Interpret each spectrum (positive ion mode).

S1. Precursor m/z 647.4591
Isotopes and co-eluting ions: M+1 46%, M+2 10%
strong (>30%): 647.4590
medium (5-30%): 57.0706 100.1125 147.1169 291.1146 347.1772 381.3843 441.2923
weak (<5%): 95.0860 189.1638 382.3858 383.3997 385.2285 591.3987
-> Ion C42H64O3P+, likely [M+H]+ of C42H63O3P; structure open. Likely class: Benzene and substituted derivatives. This scan alone may not settle the call. Retention time: 751 s.
Assigned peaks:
57.0706 C4H9+
95.0860 C7H11+
147.1169 C11H15+
189.1638 C14H21+
591.3987 C38H56O3P+ (loss of C4H8)
647.4590 C42H64O3P+ (precursor)
Candidates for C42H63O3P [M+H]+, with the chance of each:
Irgafos 168, CC(C)(C)c1ccc(OP(Oc2ccc(C(C)(C)C)cc2C(C)(C)C)Oc2ccc(C(C)(C)C)cc2C(C)(C)C)c(C(C)(C)C)c1 (30%)
tris(3,5-ditert-butylphenyl) phosphite, CC(C)(C)c1cc(OP(Oc2cc(C(C)(C)C)cc(C(C)(C)C)c2)Oc2cc(C(C)(C)C)cc(C(C)(C)C)c2)cc(C(C)(C)C)c1 (5%)
other (65%)

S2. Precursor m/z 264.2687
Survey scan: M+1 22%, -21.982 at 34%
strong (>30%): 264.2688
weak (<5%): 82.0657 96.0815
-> Ion formula C18H34N+; adduct and structure open. Possibly formed in the source. Retention time: 760 s.
Assigned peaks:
82.0657 C5H8N+ (loss of C13H26)
96.0815 C6H10N+ (loss of C12H24)
264.2688 C18H34N+ (precursor)

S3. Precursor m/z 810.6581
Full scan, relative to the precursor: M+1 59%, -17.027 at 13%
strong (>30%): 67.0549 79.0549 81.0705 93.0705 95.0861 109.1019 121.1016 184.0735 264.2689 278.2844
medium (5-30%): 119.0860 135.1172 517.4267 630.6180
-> Fragments with one fitting formula: 135.1172 C10H15+, 121.1016 C9H13+, 119.0860 C9H11+, 109.1019 C8H13+, 95.0861 C7H11+, 93.0705 C7H9+, 81.0705 C6H9+, 79.0549 C6H7+, 67.0549 C5H7+. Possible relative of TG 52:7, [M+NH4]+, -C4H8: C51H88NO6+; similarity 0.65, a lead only. Retention time: 759 s.

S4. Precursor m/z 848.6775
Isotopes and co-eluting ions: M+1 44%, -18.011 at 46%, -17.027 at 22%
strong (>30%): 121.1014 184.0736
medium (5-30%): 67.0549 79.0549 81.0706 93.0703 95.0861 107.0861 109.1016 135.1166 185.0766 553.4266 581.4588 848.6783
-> Fragments with one fitting formula: 121.1014 C9H13+, 109.1016 C8H13+, 107.0861 C8H11+, 95.0861 C7H11+, 93.0703 C7H9+, 81.0706 C6H9+, 79.0549 C6H7+, 67.0549 C5H7+. Retention time: 751 s.

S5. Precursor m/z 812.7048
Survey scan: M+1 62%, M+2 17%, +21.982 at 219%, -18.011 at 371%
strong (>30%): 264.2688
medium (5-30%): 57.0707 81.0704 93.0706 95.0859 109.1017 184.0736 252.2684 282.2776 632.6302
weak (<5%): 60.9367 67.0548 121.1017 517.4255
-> Fragments with one fitting formula: 109.1017 C8H13+, 95.0859 C7H11+, 93.0706 C7H9+, 81.0704 C6H9+, 57.0707 C4H9+. Retention time: 774 s.

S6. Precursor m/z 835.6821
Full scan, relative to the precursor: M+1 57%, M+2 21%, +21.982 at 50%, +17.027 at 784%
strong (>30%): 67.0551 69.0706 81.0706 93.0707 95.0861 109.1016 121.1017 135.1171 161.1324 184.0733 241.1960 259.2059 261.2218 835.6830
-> Fragments with one fitting formula: 135.1171 C10H15+, 121.1017 C9H13+, 109.1016 C8H13+, 95.0861 C7H11+, 93.0707 C7H9+, 81.0706 C6H9+, 69.0706 C5H9+, 67.0551 C5H7+. Retention time: 798 s.

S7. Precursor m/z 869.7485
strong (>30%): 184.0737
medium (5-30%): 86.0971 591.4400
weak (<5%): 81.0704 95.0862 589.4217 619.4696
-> Tentatively the lipid SM 46:2;O2 (C51H101N2O6P, [M+H]+). The spectrum may be mixed. Retention time: 789 s.
Assigned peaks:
86.0971 C5H12N+
184.0737 C5H15NO4P+

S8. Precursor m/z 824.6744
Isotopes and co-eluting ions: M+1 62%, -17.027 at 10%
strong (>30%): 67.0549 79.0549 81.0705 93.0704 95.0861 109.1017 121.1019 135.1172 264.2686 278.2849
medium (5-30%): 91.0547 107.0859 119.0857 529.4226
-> Fragments with one fitting formula: 135.1172 C10H15+, 121.1019 C9H13+, 119.0857 C9H11+, 109.1017 C8H13+, 107.0859 C8H11+, 95.0861 C7H11+, 93.0704 C7H9+, 91.0547 C7H7+, 81.0705 C6H9+, 79.0549 C6H7+, 67.0549 C5H7+. Possible markers: 91.0547 (benzyl or tropylium). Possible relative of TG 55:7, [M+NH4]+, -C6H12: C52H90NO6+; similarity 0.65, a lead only. Retention time: 775 s.

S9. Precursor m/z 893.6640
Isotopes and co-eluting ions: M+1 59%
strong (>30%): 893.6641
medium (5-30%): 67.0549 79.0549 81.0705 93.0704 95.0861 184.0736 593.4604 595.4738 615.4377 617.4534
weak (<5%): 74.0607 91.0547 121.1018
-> Ion formula C57H90NaO6+; adduct and structure open. Likely class: Glycerolipids. Retention time: 768 s.
Assigned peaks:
67.0549 C5H7+
79.0549 C6H7+
81.0705 C6H9+
91.0547 C7H7+
93.0704 C7H9+
95.0861 C7H11+
121.1018 C9H13+
184.0736 C9H12O4+•
593.4604 C39H61O4+
893.6641 C57H90NaO6+ (precursor)

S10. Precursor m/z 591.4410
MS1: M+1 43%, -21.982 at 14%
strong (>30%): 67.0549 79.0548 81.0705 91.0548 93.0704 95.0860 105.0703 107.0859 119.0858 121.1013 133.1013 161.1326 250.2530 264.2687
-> Fragments with one fitting formula: 161.1326 C12H17+, 133.1013 C10H13+, 121.1013 C9H13+, 119.0858 C9H11+, 107.0859 C8H11+, 105.0703 C8H9+, 95.0860 C7H11+, 93.0704 C7H9+, 91.0548 C7H7+, 81.0705 C6H9+, 79.0548 C6H7+, 67.0549 C5H7+. Possible markers: 91.0548 (benzyl or tropylium). Retention time: 752 s.

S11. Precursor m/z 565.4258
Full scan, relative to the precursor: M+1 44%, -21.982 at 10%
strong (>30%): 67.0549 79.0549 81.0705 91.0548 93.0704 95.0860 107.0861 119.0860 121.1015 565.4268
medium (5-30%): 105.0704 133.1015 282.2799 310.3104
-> Tentative composition C37H57O4+. Retention time: 748 s.
Assigned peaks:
67.0549 C5H7+
79.0549 C6H7+
81.0705 C6H9+
91.0548 C7H7+
93.0704 C7H9+
95.0860 C7H11+
105.0704 C8H9+
107.0861 C8H11+
119.0860 C9H11+
121.1015 C9H13+
133.1015 C10H13+
565.4268 C37H57O4+ (precursor)

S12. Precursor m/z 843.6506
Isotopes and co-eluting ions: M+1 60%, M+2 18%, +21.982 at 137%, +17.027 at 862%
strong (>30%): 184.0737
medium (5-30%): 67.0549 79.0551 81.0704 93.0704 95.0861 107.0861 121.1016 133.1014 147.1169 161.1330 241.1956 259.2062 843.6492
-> Fragments with one fitting formula: 161.1330 C12H17+, 147.1169 C11H15+, 133.1014 C10H13+, 121.1016 C9H13+, 107.0861 C8H11+, 95.0861 C7H11+, 93.0704 C7H9+, 81.0704 C6H9+, 79.0551 C6H7+, 67.0549 C5H7+. Retention time: 744 s.

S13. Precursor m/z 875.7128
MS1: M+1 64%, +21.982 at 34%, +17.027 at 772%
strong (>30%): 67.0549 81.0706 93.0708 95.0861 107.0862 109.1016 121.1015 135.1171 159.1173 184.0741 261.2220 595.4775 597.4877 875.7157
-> Fragments with one fitting formula: 159.1173 C12H15+, 135.1171 C10H15+, 121.1015 C9H13+, 109.1016 C8H13+, 107.0862 C8H11+, 95.0861 C7H11+, 93.0708 C7H9+, 81.0706 C6H9+, 67.0549 C5H7+. Retention time: 814 s.

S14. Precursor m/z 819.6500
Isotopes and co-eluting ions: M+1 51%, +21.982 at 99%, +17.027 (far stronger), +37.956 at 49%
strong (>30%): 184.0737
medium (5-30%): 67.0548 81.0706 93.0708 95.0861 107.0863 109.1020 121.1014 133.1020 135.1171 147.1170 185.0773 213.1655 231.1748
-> Fragments with one fitting formula: 147.1170 C11H15+, 135.1171 C10H15+, 133.1020 C10H13+, 121.1014 C9H13+, 109.1020 C8H13+, 107.0863 C8H11+, 95.0861 C7H11+, 93.0708 C7H9+, 81.0706 C6H9+, 67.0548 C5H7+. Retention time: 774 s.

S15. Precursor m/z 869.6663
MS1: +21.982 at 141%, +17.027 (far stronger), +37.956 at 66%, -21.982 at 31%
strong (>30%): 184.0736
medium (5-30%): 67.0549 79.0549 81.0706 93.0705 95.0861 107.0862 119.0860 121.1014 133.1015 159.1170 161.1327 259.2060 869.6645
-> Fragments with one fitting formula: 161.1327 C12H17+, 159.1170 C12H15+, 133.1015 C10H13+, 121.1014 C9H13+, 119.0860 C9H11+, 107.0862 C8H11+, 95.0861 C7H11+, 93.0705 C7H9+, 81.0706 C6H9+, 79.0549 C6H7+, 67.0549 C5H7+. Retention time: 755 s.

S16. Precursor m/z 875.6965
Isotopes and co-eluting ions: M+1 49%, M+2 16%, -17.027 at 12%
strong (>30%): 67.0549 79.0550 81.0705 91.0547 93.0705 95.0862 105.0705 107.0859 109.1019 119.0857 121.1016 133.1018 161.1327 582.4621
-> Tentative composition C56H92NO6+. Retention time: 758 s.

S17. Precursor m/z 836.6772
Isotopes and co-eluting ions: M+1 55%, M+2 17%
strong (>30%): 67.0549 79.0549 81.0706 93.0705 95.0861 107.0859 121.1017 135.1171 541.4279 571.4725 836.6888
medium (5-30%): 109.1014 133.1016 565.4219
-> Tentative composition C53H90NO6+. Retention time: 771 s.
Assigned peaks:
67.0549 C5H7+
79.0549 C6H7+
81.0706 C6H9+
93.0705 C7H9+
95.0861 C7H11+
107.0859 C8H11+
109.1014 C8H13+
121.1017 C9H13+
133.1016 C10H13+
135.1171 C10H15+
541.4279 C35H57O4+
571.4725 C37H63O4+
836.6888 C53H90NO6+ (precursor)

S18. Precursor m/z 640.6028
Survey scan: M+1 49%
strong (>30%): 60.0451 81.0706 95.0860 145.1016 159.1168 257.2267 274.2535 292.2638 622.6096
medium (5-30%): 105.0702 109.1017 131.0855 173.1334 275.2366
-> Formula candidates: C43H78NO2+, score 0.87. If C43H78NO2+: main product ions: 292.2638 C19H34NO+, 274.2535 C19H32N+, 257.2267 C19H29+, 173.1334 C13H17+, 159.1168 C12H15+, 145.1016 C11H13+, 131.0855 C10H11+, 109.1017 C8H13+, 105.0702 C8H9+, 95.0860 C7H11+, 81.0706 C6H9+. Retention time: 736 s.

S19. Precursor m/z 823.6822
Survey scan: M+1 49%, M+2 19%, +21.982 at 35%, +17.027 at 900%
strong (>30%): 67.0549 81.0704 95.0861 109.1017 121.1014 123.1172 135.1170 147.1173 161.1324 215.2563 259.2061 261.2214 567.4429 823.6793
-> Fragments with one fitting formula: 147.1173 C11H15+, 135.1170 C10H15+, 123.1172 C9H15+, 121.1014 C9H13+, 109.1017 C8H13+, 95.0861 C7H11+, 81.0704 C6H9+, 67.0549 C5H7+. Retention time: 813 s.

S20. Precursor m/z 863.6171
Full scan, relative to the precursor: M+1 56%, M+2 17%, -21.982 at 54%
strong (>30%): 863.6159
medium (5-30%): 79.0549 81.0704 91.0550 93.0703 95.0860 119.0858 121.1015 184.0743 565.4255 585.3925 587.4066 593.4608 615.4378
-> Ion formula C55H84NaO6+; adduct and structure open. Likely class: Glycerolipids. This ion alone may not settle the call. Retention time: 732 s.
Assigned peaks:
79.0549 C6H7+
81.0704 C6H9+
91.0550 C7H7+
93.0703 C7H9+
95.0860 C7H11+
119.0858 C9H11+
121.1015 C9H13+
184.0743 C9H12O4+•
585.3925 C37H54NaO4+
593.4608 C39H61O4+
863.6159 C55H84NaO6+ (precursor)

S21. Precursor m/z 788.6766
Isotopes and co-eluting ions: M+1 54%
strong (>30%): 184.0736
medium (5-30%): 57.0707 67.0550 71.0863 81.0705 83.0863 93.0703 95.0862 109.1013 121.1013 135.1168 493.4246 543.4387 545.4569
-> Fragments with one fitting formula: 135.1168 C10H15+, 121.1013 C9H13+, 109.1013 C8H13+, 95.0862 C7H11+, 93.0703 C7H9+, 83.0863 C6H11+, 81.0705 C6H9+, 71.0863 C5H11+, 67.0550 C5H7+, 57.0707 C4H9+. Retention time: 805 s.

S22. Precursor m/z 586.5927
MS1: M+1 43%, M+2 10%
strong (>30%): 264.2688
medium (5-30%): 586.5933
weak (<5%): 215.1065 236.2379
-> Ion C40H76NO+, likely [M+H-2H2O]+ of C40H79NO3; structure open. Likely class: Sphingolipids. Retention time: 767 s.
Assigned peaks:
264.2688 C18H34N+
586.5933 C40H76NO+ (precursor)

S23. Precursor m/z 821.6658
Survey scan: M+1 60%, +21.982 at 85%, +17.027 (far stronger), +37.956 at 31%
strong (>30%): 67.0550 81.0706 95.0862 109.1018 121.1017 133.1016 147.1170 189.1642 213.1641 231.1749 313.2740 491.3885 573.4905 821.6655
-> Tentative composition C53H89O6+. Retention time: 801 s.
Assigned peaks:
67.0550 C5H7+
81.0706 C6H9+
95.0862 C7H11+
109.1018 C8H13+
121.1017 C9H13+
133.1016 C10H13+
147.1170 C11H15+
189.1642 C14H21+
213.1641 C16H21+
231.1749 C16H23O+
313.2740 C19H37O3+
573.4905 C37H65O4+
821.6655 C53H89O6+ (precursor)

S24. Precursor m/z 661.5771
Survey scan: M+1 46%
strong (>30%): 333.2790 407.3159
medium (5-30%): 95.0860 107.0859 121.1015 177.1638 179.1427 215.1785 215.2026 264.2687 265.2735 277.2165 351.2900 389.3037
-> Tentative composition C42H77O5+. Retention time: 748 s.
Assigned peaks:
95.0860 C7H11+
107.0859 C8H11+
121.1015 C9H13+
177.1638 C13H21+
277.2165 C18H29O2+
333.2790 C22H37O2+
351.2900 C22H39O3+
407.3159 C25H43O4+

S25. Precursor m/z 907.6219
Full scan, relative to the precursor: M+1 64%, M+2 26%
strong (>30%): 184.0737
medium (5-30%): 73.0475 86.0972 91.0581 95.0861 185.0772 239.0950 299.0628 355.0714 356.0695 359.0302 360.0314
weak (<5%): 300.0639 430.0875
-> Fragments with one fitting formula: 95.0861 C7H11+, 86.0972 C5H12N+. Retention time: 751 s.

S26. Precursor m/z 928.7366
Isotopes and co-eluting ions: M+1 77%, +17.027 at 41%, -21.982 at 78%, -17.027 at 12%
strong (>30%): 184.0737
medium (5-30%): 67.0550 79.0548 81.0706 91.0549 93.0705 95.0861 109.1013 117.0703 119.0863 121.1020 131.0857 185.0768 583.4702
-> Fragments with one fitting formula: 131.0857 C10H11+, 121.1020 C9H13+, 119.0863 C9H11+, 117.0703 C9H9+, 109.1013 C8H13+, 95.0861 C7H11+, 93.0705 C7H9+, 91.0549 C7H7+, 81.0706 C6H9+, 79.0548 C6H7+, 67.0550 C5H7+. Retention time: 809 s.

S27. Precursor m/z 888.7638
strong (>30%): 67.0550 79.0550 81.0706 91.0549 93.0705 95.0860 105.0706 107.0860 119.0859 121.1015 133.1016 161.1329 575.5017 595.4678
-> Tentative composition C55H102NO7+. The spectrum may be mixed. Retention time: 791 s.
Assigned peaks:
67.0550 C5H7+
79.0550 C6H7+
81.0706 C6H9+
91.0549 C7H7+
93.0705 C7H9+
95.0860 C7H11+
105.0706 C8H9+
107.0860 C8H11+
119.0859 C9H11+
121.1015 C9H13+
133.1016 C10H13+
161.1329 C12H17+

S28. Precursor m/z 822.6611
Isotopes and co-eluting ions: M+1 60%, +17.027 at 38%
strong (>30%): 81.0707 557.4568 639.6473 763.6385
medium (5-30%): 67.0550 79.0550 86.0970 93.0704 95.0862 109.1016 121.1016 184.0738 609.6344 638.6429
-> Tentative composition C52H88NO6+. Retention time: 763 s.
Assigned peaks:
67.0550 C5H7+
79.0550 C6H7+
81.0707 C6H9+
93.0704 C7H9+
95.0862 C7H11+
109.1016 C8H13+
121.1016 C9H13+
184.0738 C9H12O4+•
557.4568 C36H61O4+
609.6344 C44H81+
639.6473 C45H83O+ (loss of C7H5NO5)

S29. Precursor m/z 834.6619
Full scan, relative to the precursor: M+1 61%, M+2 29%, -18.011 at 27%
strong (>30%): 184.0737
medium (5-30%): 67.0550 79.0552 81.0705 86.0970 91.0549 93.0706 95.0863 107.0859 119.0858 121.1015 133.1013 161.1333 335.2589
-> Fragments with one fitting formula: 161.1333 C12H17+, 133.1013 C10H13+, 121.1015 C9H13+, 119.0858 C9H11+, 107.0859 C8H11+, 95.0863 C7H11+, 93.0706 C7H9+, 91.0549 C7H7+, 86.0970 C5H12N+, 81.0705 C6H9+, 79.0552 C6H7+, 67.0550 C5H7+. Retention time: 744 s.

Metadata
Sample origin: Danio rerio
Instrument: Thermo Q Exactive HF-X Orbitrap
Study design: Lipidomics of skeletal muscle from zebrafish lacking Tango2, a gene mutated in human episodic rhabdomyolysis, compared with wild-type siblings. The study asks how Tango2 deficiency alters glycerolipid composition at the basal state.
Sample: method: reversed phase C18, positive/negative switching, lipidomics; genotype: wild type; material: muscle; time: 4 weeks; chromatography: Reversed phase; ACQUITY UPLC BEH C18 (100 x 2.1mm,1.7um)
Dataset: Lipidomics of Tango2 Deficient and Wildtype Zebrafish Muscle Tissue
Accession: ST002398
